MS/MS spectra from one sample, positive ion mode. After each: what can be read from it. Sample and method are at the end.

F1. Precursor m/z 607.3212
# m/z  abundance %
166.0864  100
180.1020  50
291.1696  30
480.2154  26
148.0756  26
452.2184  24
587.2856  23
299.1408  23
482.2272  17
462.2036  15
Best ion formula, uncertain: C33H43N4O7+. A better scan would help confirm this. RT = 4.7 min.
Peak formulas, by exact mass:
  148.0756: C9H10NO+
  166.0864: C9H12NO2+
  180.1020: C10H14NO2+

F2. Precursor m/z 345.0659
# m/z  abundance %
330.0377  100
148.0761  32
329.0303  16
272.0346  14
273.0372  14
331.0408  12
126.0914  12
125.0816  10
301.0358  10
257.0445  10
C17H13O8+; most likely C17H12O8 as [M+H]+. No structure assigned. A better scan would help confirm this. RT = 4.8 min.
Structure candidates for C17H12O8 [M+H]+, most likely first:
  0.35 5,3',4'-Trihydroxy-3-methoxy-6,7-methylenedioxyflavone, COc1c(-c2ccc(O)c(O)c2)oc2cc3c(c(O)c2c1=O)OCO3
  0.04 Wharangin, COc1c(-c2ccc(O)c(O)c2)oc2c3c(cc(O)c2c1=O)OCO3
  0.61 other
Peak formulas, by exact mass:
  257.0445: C14H9O5+ loss of C3H4O3
  273.0372: C14H9O6+ loss of C3H4O2
  301.0358: C15H9O7+ loss of C2H4O
  329.0303: C16H9O8+ loss of CH4

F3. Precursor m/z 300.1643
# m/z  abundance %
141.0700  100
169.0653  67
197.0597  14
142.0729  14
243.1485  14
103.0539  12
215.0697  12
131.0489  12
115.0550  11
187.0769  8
Best ion formula, uncertain: C18H22NO3+. A better scan would help confirm this. RT = 4.8 min.
Peak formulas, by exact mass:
  103.0539: C8H7+
  115.0550: C9H7+
  131.0489: C9H7O+
  141.0700: C11H9+
  169.0653: C12H9O+
  197.0597: C13H9O2+
  215.0697: C13H11O3+ loss of C5H11N

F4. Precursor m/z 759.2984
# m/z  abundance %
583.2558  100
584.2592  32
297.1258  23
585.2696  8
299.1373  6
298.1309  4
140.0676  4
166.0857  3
Best ion formula, uncertain: C39H43N4O12+. A better scan would help confirm this. RT = 4.8 min.
Peak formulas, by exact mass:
  299.1373: C17H19N2O3+

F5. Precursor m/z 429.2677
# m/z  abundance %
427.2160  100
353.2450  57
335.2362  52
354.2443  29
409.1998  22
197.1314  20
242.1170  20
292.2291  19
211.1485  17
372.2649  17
Ion formula C24H38NaO5+; adduct and structure open. A better scan would help confirm this. RT = 4.9 min

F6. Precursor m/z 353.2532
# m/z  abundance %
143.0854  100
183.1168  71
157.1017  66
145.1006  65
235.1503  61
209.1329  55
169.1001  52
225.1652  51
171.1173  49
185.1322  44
Best ion formula, uncertain: C24H33O2+. Possibly formed in the source. RT = 4.9 min.
Peak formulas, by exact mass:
  143.0854: C11H11+
  145.1006: C11H13+
  157.1017: C12H13+
  169.1001: C13H13+
  171.1173: C13H15+
  183.1168: C14H15+
  185.1322: C14H17+
  209.1329: C16H17+
  225.1652: C17H21+

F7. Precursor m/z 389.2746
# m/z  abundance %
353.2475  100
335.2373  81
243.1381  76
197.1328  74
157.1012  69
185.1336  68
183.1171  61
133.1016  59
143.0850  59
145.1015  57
[M+H-H2O]+ of C24H38O5; a weak lead is 7-Ketodeoxycholic acid, CC(CCC(=O)O)C1CCC2C3C(=O)CC4CC(O)CCC4(C)C3CC(O)C12C or something close to it. Class: Steroids and steroid derivatives. A better scan would help confirm this. RT = 4.9 min.
Structure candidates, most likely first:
  0.20 7-Ketodeoxycholic acid, CC(CCC(=O)O)C1CCC2C3C(=O)CC4CC(O)CCC4(C)C3CC(O)C12C as [M+H-H2O]+
  0.04 CC(CCC(=O)O)C1CCC2C3=CCC4CC(O)CCC4(C)C3=CC(O)C21C as [M+H]+
  0.76 other
Peak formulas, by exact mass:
  133.1016: C10H13+
  143.0850: C11H11+
  145.1015: C11H13+
  157.1012: C12H13+
  183.1171: C14H15+
  185.1336: C14H17+
  197.1328: C15H17+
  243.1381: C16H19O2+
  335.2373: C24H31O+ loss of 3 H2O
  353.2475: C24H33O2+ loss of 2 H2O

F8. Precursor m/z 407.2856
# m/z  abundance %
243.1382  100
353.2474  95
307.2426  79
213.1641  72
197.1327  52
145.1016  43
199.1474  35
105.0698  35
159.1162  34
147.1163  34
Ion formula C24H39O5+; adduct and structure open. Class: Steroids and steroid derivatives. A better scan would help confirm this. RT = 4.9 min.
Peak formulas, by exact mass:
  105.0698: C8H9+
  145.1016: C11H13+
  147.1163: C11H15+
  159.1162: C12H15+
  197.1327: C15H17+
  199.1474: C15H19+
  213.1641: C16H21+
  353.2474: C24H33O2+ loss of 3 H2O

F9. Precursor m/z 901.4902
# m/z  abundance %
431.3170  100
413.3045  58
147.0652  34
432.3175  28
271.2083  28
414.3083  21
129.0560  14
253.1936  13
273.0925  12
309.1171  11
[M+H]+ of C45H72O18; a weak lead is CC1OC(OC2C(OC3CCC4(C)C(=CCC5C4CCC4(C)C5CC5OC6(CCC(CO)CO6)C(C)C54)C3)OC(CO)C(O)C2OC2OC(CO)C(O)C(O)C2O)C(O)C(O)C1O or something close to it. Class: Steroids and steroid derivatives. RT = 5.0 min.
Peak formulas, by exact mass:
  147.0652: C6H11O4+
  253.1936: C19H25+
  309.1171: C12H21O9+
  413.3045: C27H41O3+
  431.3170: C27H43O4+

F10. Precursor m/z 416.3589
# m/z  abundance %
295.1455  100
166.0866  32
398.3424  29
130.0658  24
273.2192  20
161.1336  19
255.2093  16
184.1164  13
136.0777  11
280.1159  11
Ion formula C27H46NO2+; adduct and structure open. A better scan would help confirm this. RT = 5.0 min

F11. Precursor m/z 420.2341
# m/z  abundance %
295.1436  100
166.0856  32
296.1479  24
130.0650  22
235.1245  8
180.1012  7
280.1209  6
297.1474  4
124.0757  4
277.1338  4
Best ion formula, uncertain: C25H30N3O3+. RT = 5.1 min.
Peak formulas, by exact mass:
  124.0757: C7H10NO+
  130.0650: C9H8N+
  166.0856: C9H12NO2+
  180.1012: C10H14NO2+
  235.1245: C16H15N2+
  277.1338: C18H17N2O+

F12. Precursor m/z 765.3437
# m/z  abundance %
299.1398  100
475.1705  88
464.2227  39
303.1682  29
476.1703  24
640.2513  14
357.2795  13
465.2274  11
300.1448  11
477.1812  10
C39H49N4O12+; most likely C39H48N4O12 as [M+H]+. No structure assigned. Class: Tetrapyrroles and derivatives. RT = 5.2 min.
Peak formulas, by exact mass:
  357.2795: C24H37O2+

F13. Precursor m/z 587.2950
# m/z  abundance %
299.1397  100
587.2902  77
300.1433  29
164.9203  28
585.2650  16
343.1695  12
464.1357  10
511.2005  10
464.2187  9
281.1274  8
Best ion formula, uncertain: C33H39N4O6+. A better scan would help confirm this. RT = 5.2 min.
Structure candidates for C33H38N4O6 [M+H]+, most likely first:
  0.27 C=CC1=C(C)C(=O)NC1=Cc1[nH]c(Cc2[nH]c(CC3=NC(=O)C(CC)=C3C)c(C)c2CCC(=O)O)c(CCC(=O)O)c1C
  0.73 other
Peak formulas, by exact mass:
  281.1274: C17H17N2O2+
  343.1695: C24H23O2+
  587.2902: precursor

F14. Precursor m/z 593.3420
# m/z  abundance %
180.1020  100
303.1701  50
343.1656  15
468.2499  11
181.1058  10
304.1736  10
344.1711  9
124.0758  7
C33H45N4O6+; most likely C33H44N4O6 as [M+H]+. No structure assigned. A better scan would help confirm this. RT = 5.3 min.
Structure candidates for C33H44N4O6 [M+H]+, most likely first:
  0.45 Urobilinogen, CCC1=C(C)C(Cc2[nH]c(Cc3[nH]c(CC4NC(=O)C(C)=C4CC)c(C)c3CCC(=O)O)c(CCC(=O)O)c2C)NC1=O
  0.04 CCC1=C(C)C(Cc2[nH]c(Cc3[nH]c(CC4NC(=O)C(CC)=C4C)c(C)c3CCC(=O)O)c(CCC(=O)O)c2C)NC1=O
  0.51 other
Peak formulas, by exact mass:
  124.0758: C7H10NO+
  180.1020: C10H14NO2+

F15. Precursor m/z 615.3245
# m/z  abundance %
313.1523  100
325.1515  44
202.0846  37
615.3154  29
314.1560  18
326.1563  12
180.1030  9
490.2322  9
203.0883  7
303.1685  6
C33H44N4NaO6+; most likely C33H44N4O6 as [M+Na]+. No structure assigned. A better scan would help confirm this. RT = 5.3 min.
Structure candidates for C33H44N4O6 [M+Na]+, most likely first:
  0.52 Urobilinogen, CCC1=C(C)C(Cc2[nH]c(Cc3[nH]c(CC4NC(=O)C(C)=C4CC)c(C)c3CCC(=O)O)c(CCC(=O)O)c2C)NC1=O
  0.06 CCC1=C(C)C(Cc2[nH]c(Cc3[nH]c(CC4NC(=O)C(CC)=C4C)c(C)c3CCC(=O)O)c(CCC(=O)O)c2C)NC1=O
  0.42 other
Peak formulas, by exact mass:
  180.1030: C10H14NO2+
  615.3154: precursor

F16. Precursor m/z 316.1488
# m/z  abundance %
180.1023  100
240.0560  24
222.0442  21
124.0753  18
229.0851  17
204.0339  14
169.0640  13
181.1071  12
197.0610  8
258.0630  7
Probably not a sample metabolite as such: calcium adduct ion, CaC13H26NO5+. RT = 5.3 min

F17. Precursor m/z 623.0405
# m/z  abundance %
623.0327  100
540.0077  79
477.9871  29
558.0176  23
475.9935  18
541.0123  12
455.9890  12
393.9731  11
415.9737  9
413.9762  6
Reads as inorganic or metal-containing ion. A better scan would help confirm this. RT = 5.5 min

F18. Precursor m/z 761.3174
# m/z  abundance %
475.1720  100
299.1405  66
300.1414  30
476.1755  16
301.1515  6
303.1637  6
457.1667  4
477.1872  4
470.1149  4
Best ion formula, uncertain: C39H45N4O12+. RT = 5.6 min.
Structure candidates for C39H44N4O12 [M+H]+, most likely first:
  0.30 Bilirubin glucuronide, C=CC1=C(C)C(=Cc2[nH]c(Cc3[nH]c(C=C4NC(=O)C(C)=C4C=C)c(C)c3CCC(=O)O)c(CCC(=O)OC3OC(C(=O)O)C(O)C(O)C3O)c2C)NC1=O
  0.12 mono(glucosyluronic acid)bilirubin, C=CC1=C(C)C(=Cc2[nH]c(Cc3[nH]c(C=C4NC(=O)C(C)=C4C=C)c(C)c3CCC(=O)OC3OC(C(=O)O)C(O)C(O)C3O)c(CCC(=O)O)c2C)NC1=O
  0.08 C=CC1=C(C)C(=Cc2[nH]c(Cc3[nH]c(C=C4NC(=O)C(C)=C4C=C)c(C)c3CCC(=O)O)c(CCC(=O)OC3C(O)OC(C(=O)O)C(O)C3O)c2C)NC1=O
  0.50 other
Peak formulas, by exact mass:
  303.1637: C12H23N4O5+

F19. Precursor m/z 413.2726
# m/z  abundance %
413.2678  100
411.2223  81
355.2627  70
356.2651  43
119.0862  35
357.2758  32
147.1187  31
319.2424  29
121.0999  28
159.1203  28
Best ion formula, uncertain: C24H38NaO4+. Another ion of the same compound would help confirm this. RT = 5.6 min.
Peak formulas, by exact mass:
  119.0862: C9H11+
  319.2424: C24H31+ loss of H7NaO4
  413.2678: precursor

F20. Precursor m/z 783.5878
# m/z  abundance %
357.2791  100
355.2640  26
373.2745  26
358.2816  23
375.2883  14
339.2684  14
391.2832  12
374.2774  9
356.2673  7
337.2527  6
[M+H]+ of C48H78O8; a weak lead is CC(CCC(=O)O)C1CCC2C3C(O)CC4CC(OC(=O)CCC(C)C5CCC6C7C(O)CC8CC(O)CCC8(C)C7CC(O)C56C)CCC4(C)C3CCC12C or something close to it. RT = 5.6 min.
Structure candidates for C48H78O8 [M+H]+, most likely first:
  0.21 CC(CCC(=O)O)C1CCC2C3C(O)CC4CC(OC(=O)CCC(C)C5CCC6C7C(O)CC8CC(O)CCC8(C)C7CC(O)C56C)CCC4(C)C3CCC12C
  0.10 CC(CCC(=O)OC1CCC2(C)C(C1)CC(O)C1C2CC(O)C2(C)C(C(C)CCC(=O)O)CCC12)C1CCC2C3CCC4CC(O)CCC4(C)C3CC(O)C12C
  0.07 CC(CCC(=O)OC1CCC2(C)C(C1)CC(O)C1C2CC(O)C2(C)C(C(C)CCC(=O)O)CCC12)C1CCC2C3C(O)CC4CC(O)CCC4(C)C3CCC12C
  0.62 other
Peak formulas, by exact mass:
  339.2684: C24H35O+
  355.2640: C24H35O2+
  357.2791: C24H37O2+
  373.2745: C24H37O3+
  375.2883: C24H39O3+
  391.2832: C24H39O4+

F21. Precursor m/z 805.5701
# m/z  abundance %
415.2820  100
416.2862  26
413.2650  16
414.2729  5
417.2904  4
Best ion formula, uncertain: C48H78NaO8+. Class: Steroids and steroid derivatives. RT = 5.6 min.
Structure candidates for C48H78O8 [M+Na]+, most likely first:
  0.13 CC(CCC(=O)OC1CCC2(C)C(C1)CC(O)C1C2CC(O)C2(C)C(C(C)CCC(=O)O)CCC12)C1CCC2C3CCC4CC(O)CCC4(C)C3CC(O)C12C
  0.11 CC(CCC(=O)OC1CCC2(C)C(C1)CC(O)C1C2CC(O)C2(C)C(C(C)CCC(=O)O)CCC12)C1CCC2C3C(O)CC4CC(O)CCC4(C)C3CCC12C
  0.76 other

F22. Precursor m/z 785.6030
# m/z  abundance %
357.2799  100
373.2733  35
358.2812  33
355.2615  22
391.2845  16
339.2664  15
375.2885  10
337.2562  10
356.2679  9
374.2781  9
Best ion formula, uncertain: C48H81O8+. A better scan would help confirm this. RT = 5.6 min.
Structure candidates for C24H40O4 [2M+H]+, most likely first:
  0.30 Deoxycholic acid, CC(CCC(=O)O)C1CCC2C3CCC4CC(O)CCC4(C)C3CC(O)C12C
  0.11 ChenoDeoxyCholic acid, CC(CCC(=O)O)C1CCC2C3C(O)CC4CC(O)CCC4(C)C3CCC12C
  0.04 Hyodeoxycholic acid, CC(CCC(=O)O)C1CCC2C3CC(O)C4CC(O)CCC4(C)C3CCC12C
  0.03 CC(CCC(=O)O)C1CCC2C3CCC4CC(O)CCC4(C)C3C(O)CC12C
  0.03 1beta,3alpha-Dihydroxy-5beta-cholan-24-oic Acid, CC(CCC(=O)O)C1CCC2C3CCC4CC(O)CC(O)C4(C)C3CCC12C
  0.49 other
Peak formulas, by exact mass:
  337.2562: C17H37O6+
  339.2664: C24H35O+
  355.2615: C24H35O2+
  357.2799: C24H37O2+
  373.2733: C24H37O3+
  375.2885: C24H39O3+
  391.2845: C24H39O4+

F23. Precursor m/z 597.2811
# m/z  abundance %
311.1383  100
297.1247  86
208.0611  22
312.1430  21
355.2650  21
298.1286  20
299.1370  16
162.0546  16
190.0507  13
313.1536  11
C34H37N4O6+; most likely C34H36N4O6 as [M+H]+. No structure assigned. Class: Tetrapyrroles and derivatives. RT = 5.8 min.
Structure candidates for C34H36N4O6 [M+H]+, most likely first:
  0.05 C=CC1=C(C)C(C=c2[nH]c(=Cc3[nH]c(C=C4NC(=O)C(C)=C4C=C)c(C)c3CCC(=O)O)c(CCC(=O)OC)c2C)=NC1=O (in silico)
  0.05 C=CC1=C(C)C(C=c2[nH]c(=Cc3[nH]c(C=C4NC(=O)C(C)=C4C=C)c(C)c3CCC(=O)OC)c(CCC(=O)O)c2C)=NC1=O (in silico)
  0.90 other
Peak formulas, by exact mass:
  162.0546: C9H8NO2+
  190.0507: C10H8NO3+
  208.0611: C10H10NO4+
  299.1370: C17H19N2O3+

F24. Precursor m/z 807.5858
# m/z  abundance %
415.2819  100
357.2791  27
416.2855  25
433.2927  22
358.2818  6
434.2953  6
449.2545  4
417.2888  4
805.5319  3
Best ion formula, uncertain: C48H80NaO8+. A better scan would help confirm this. RT = 5.9 min.
Structure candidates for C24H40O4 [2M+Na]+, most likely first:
  0.10 ChenoDeoxyCholic acid, CC(CCC(=O)O)C1CCC2C3C(O)CC4CC(O)CCC4(C)C3CCC12C
  0.04 Hyodeoxycholic acid, CC(CCC(=O)O)C1CCC2C3CC(O)C4CC(O)CCC4(C)C3CCC12C
  0.03 CC(CCC(=O)O)C1CCC2C3CCC4CC(O)CCC4(C)C3C(O)CC12C
  0.83 other
Peak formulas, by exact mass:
  357.2791: C24H37O2+
  449.2545: C25H37O7+

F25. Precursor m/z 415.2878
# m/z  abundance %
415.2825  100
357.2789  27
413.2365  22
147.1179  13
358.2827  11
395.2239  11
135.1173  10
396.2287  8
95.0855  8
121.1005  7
Likely ChenoDeoxyCholic acid, CC(CCC(=O)O)C1CCC2C3C(O)CC4CC(O)CCC4(C)C3CCC12C or a close isomer (C24H40O4, [M+Na]+). Class: Steroids and steroid derivatives. A better scan would help confirm this. RT = 6.0 min.
Structure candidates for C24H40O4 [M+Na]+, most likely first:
  0.30 Deoxycholic acid, CC(CCC(=O)O)C1CCC2C3CCC4CC(O)CCC4(C)C3CC(O)C12C
  0.05 ChenoDeoxyCholic acid, CC(CCC(=O)O)C1CCC2C3C(O)CC4CC(O)CCC4(C)C3CCC12C
  0.04 CC(CCC(=O)O)C1CCC2C3CCC4CC(O)CCC4(C)C3C(O)CC12C
  0.61 other
Peak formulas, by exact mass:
  95.0855: C7H11+
  121.1005: C9H13+
  135.1173: C10H15+
  147.1179: C11H15+
  357.2789: C24H37O2+ loss of H3NaO2
  415.2825: precursor

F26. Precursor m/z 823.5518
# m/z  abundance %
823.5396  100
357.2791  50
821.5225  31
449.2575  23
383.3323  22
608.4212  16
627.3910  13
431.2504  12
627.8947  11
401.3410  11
Best ion formula, uncertain: C48H80KO8+. Another ion of the same compound would help confirm this. RT = 6.0 min.
Peak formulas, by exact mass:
  357.2791: C24H37O2+
  383.3323: C27H43O+
  401.3410: C27H45O2+
  431.2504: C24H40KO4+
  449.2575: C31H38K+
  823.5396: precursor

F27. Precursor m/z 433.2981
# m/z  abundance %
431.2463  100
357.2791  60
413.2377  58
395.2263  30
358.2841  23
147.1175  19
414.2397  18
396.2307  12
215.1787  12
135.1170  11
Best ion formula, uncertain: C24H42NaO5+. Another ion of the same compound would help confirm this. Some main peaks are unassigned, so the spectrum may be mixed. RT = 6.1 min

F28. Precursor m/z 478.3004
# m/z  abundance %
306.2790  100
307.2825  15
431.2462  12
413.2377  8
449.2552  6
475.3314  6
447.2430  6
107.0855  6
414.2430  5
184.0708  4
C23H45NO7P+; most likely C23H44NO7P as [M+H]+. No structure assigned. A better scan would help confirm this. RT = 6.1 min.
Structure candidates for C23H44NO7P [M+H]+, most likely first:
  0.47 GP-NAE 18:2, CCCCCC=CCC=CCCCCCCCC(=O)NCCOP(=O)(O)OCC(O)CO
  0.53 other
Peak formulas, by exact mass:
  107.0855: C8H11+
  184.0708: C5H15NO4P+
  306.2790: C20H36NO+
  447.2430: C22H40O7P+ loss of CH5N

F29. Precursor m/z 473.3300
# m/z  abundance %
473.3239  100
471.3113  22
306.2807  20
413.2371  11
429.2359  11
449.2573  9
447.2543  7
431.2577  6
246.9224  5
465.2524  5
Best ion formula, uncertain: C27H46NaO5+. A better scan would help confirm this. RT = 6.1 min

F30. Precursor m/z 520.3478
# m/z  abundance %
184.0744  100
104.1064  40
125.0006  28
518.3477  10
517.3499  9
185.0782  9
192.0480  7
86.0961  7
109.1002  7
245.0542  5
C26H51NO7P+; most likely C26H50NO7P as [M+H]+. No structure assigned. Class: Glycerophospholipids. RT = 6.3 min.
Peak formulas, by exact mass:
  86.0961: C5H12N+
  104.1064: C5H14NO+
  109.1002: C8H13+
  125.0006: C2H6O4P+
  245.0542: C10H14O5P+

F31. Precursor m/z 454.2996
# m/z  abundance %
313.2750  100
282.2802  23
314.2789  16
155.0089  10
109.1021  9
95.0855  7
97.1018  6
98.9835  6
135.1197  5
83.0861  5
Likely the lipid LPE 16:0 (C21H44NO7P, [M+H]+). RT = 6.4 min.
Peak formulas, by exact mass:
  83.0861: C6H11+
  95.0855: C7H11+
  97.1018: C7H13+
  98.9835: H4O4P+
  109.1021: C8H13+
  155.0089: C3H8O5P+
  282.2802: C18H36NO+
  313.2750: C19H37O3+

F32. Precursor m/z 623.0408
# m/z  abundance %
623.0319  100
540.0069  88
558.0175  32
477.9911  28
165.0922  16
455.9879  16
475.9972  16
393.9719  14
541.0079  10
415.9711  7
Reads as inorganic or metal-containing ion. A better scan would help confirm this. RT = 6.6 min

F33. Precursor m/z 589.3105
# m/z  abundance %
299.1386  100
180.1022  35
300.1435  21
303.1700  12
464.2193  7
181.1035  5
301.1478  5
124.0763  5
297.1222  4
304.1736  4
[M+H]+ of C33H40N4O6; a weak lead is C=CC1=C(C)C(Cc2[nH]c(Cc3[nH]c(C=C4NC(=O)C(C)=C4CC)c(C)c3CCC(=O)O)c(CCC(=O)O)c2C)NC1=O or something close to it. Class: Tetrapyrroles and derivatives. RT = 6.6 min.
Peak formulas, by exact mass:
  124.0763: C7H10NO+
  180.1022: C10H14NO2+
  297.1222: C17H17N2O3+

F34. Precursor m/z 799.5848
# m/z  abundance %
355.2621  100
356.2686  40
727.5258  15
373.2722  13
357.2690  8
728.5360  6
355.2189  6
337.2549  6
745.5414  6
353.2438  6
Best ion formula, uncertain: C48H79O9+. A better scan would help confirm this. RT = 6.8 min.
Structure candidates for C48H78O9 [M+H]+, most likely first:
  0.21 CC(CCC(=O)OC1CCC2(C)C(C1)CC(O)C1C2CC(O)C2(C)C(C(C)CCC(=O)O)CCC12)C1CCC2C3C(O)CC4CC(O)CCC4(C)C3CC(O)C12C
  0.18 CC(CCC(=O)OC(=O)CCC(C)C1CCC2C3C(O)CC4CC(O)CCC4(C)C3CC(O)C12C)C1CCC2C3C(O)CC4CC(O)CCC4(C)C3CC(O)C12C
  0.61 other
Peak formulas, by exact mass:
  337.2549: C17H37O6+
  353.2438: C24H33O2+
  355.2621: C24H35O2+
  373.2722: C24H37O3+
  727.5258: C48H71O5+ loss of H8O4
  745.5414: C48H73O6+ loss of 3 H2O

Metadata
Organism or sample type: Homo sapiens
MS platform: maXis
Preparation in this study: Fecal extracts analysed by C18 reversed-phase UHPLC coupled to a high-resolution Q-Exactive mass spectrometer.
This injection: material: feces; clinical group: ulcerative colitis
Title: IBD Severity Part 2 Human Samples
